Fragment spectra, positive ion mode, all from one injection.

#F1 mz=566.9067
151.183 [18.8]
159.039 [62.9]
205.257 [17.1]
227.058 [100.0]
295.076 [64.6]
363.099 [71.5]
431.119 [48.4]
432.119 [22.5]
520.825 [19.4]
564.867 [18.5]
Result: Likely inorganic or metal-containing ion. A better scan would help confirm this. Observed at 12.1 min.

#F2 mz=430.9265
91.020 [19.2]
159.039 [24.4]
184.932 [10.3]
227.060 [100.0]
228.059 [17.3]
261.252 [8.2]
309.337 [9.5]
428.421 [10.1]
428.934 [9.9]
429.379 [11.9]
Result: Likely inorganic or metal-containing ion. A better scan would help confirm this. Observed at 12.1 min.

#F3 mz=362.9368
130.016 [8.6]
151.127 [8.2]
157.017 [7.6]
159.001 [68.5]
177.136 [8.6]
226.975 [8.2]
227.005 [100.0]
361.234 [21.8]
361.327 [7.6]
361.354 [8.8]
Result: Likely inorganic or metal-containing ion. A better scan would help confirm this. Observed at 12.3 min.

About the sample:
Species: Cyanobacteria
Instrument: maXis
Study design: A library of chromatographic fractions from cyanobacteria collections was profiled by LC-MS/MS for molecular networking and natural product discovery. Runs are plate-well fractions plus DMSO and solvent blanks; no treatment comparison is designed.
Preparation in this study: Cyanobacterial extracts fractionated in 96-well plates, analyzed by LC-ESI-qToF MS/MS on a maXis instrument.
Method: LC-ESI-qToF MS/MS, maXis
Dataset: Cyanobacteria
